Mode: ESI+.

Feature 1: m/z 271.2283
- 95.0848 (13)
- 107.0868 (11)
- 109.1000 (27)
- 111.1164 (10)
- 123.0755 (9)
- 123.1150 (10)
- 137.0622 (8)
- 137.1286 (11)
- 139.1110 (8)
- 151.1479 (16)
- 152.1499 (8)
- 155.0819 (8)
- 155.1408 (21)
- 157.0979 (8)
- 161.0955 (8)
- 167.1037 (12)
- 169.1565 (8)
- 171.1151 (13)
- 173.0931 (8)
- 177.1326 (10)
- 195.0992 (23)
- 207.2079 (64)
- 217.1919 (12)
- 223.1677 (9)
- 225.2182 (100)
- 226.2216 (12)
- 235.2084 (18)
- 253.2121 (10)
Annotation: Likely formula C16H30O3 ([M+H]+, ion C16H31O3+). Much of the strong signal is not assigned to this ion. Observed at 217 s.

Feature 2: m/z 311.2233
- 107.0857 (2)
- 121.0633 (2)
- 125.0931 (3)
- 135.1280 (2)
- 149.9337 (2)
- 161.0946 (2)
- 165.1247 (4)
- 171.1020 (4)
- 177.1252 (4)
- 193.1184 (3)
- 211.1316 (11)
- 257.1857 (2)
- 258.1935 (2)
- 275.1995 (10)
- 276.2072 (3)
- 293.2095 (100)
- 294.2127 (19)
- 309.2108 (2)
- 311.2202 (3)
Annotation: Likely formula C18H30O4 ([M+H]+, ion C18H31O4+). Confidence 0.72. Observed at 286 s.
Annotated peaks: 171.1020 C9H15O3+; 177.1252 C12H17O+; 211.1316 C12H19O3+; 275.1995 C18H27O2+ loss of 2 H2O; 293.2095 C18H29O3+ loss of H2O; 311.2202 C18H31O4+ precursor

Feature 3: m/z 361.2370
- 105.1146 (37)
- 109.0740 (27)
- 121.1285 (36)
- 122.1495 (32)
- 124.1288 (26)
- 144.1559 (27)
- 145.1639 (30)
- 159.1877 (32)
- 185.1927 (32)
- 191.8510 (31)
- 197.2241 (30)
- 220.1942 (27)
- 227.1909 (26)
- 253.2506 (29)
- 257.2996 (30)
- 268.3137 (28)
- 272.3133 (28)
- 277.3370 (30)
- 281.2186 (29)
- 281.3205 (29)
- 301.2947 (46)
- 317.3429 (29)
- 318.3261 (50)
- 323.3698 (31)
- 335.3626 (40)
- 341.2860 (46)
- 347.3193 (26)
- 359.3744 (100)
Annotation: Tentative composition C22H33O4+. A better scan would help confirm this. Observed at 276 s.

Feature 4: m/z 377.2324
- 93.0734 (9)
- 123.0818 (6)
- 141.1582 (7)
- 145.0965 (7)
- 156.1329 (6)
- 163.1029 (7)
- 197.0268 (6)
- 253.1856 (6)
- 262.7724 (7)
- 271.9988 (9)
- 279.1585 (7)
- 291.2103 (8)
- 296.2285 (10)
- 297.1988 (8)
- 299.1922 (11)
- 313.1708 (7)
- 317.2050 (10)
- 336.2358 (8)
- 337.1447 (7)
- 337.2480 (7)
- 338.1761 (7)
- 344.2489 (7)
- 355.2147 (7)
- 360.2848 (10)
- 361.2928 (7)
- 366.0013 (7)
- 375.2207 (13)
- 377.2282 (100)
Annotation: Tentative composition C22H33O5+. Observed at 344 s.

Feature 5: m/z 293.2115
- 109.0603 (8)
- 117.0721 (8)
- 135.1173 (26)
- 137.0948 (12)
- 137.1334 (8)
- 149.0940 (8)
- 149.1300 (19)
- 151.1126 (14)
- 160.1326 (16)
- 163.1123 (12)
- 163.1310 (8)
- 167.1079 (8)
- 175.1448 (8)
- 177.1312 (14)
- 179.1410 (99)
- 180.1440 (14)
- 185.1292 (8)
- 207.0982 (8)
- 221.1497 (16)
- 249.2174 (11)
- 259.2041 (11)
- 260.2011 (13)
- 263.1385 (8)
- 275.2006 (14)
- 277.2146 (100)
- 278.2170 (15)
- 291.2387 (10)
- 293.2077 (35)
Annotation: The ion is C18H29O3+. Observed at 349 s.

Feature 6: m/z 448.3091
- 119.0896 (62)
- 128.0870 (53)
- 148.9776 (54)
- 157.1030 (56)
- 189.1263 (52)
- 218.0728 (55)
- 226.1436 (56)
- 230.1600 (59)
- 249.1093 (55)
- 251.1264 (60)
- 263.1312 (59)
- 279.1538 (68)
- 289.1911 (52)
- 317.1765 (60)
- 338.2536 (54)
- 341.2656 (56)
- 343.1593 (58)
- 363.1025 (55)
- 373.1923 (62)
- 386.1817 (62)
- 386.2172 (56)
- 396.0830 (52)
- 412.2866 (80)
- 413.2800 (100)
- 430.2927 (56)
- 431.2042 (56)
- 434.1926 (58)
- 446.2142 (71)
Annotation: Tentative composition C26H42NO5+. A better scan would help confirm this. Observed at 180 s.

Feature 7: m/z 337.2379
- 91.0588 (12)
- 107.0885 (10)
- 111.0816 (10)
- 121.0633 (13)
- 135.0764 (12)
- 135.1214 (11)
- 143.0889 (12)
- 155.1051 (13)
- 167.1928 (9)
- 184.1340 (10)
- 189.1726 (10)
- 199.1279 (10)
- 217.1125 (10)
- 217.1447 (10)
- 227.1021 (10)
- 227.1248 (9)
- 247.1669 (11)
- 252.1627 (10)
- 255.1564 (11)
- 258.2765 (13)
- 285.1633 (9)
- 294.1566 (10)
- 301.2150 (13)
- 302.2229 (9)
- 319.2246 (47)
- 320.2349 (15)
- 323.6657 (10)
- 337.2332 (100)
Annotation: Tentative composition C20H33O4+. Observed at 337 s.

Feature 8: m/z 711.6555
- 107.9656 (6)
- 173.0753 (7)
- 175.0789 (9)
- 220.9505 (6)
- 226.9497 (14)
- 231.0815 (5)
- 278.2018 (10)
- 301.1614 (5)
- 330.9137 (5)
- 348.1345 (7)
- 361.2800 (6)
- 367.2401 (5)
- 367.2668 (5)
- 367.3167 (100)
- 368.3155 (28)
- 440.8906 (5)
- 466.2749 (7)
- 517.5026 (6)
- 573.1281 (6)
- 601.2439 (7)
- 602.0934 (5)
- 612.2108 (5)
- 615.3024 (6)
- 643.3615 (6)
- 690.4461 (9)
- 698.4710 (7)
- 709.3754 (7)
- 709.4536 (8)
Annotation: Tentative composition C42H88NaO6+. A better scan would help confirm this. Confidence 0.57. Observed at 586 s.

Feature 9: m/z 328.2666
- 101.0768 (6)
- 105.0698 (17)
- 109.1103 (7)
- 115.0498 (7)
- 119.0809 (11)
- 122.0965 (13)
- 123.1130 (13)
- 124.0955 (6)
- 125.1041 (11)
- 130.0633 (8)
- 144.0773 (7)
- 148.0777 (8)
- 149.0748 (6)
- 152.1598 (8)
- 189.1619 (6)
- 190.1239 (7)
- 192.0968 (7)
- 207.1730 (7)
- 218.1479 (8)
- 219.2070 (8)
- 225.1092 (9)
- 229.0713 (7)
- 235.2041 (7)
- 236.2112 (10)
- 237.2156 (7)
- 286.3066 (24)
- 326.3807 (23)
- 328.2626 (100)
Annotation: Tentative composition C22H34NO+. A better scan would help confirm this. Observed at 410 s.

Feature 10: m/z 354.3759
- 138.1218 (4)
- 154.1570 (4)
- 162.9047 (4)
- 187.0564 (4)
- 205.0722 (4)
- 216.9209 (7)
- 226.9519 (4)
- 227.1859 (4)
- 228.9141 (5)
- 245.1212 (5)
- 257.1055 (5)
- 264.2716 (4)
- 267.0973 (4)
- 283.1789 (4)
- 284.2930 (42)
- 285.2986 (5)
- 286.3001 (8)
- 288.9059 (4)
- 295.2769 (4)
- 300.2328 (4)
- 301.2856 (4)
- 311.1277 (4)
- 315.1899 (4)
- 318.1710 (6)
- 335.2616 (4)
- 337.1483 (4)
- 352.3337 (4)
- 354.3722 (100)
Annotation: Tentative composition C23H48NO+. A better scan would help confirm this. Observed at 638 s.

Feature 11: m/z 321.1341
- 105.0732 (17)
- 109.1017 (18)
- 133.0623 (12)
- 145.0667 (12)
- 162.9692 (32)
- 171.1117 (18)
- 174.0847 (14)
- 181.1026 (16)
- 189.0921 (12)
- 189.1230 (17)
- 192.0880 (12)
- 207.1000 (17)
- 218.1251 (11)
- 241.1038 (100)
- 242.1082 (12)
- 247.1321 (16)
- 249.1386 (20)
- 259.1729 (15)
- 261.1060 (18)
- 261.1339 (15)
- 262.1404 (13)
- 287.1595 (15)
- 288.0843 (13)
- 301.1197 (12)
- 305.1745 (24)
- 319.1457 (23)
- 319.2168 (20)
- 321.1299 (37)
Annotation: Tentative composition C17H21O6+. The call may need more than this one scan. Much of the strong signal is not assigned to this ion. Observed at 172 s.

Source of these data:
Organism or sample type: Cyanobacteria
Instrument: maXis
Preparation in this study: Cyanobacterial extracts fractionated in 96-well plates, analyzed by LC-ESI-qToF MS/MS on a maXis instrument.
Method: LC-ESI-qToF MS/MS, maXis
Title: Cyanobacteria
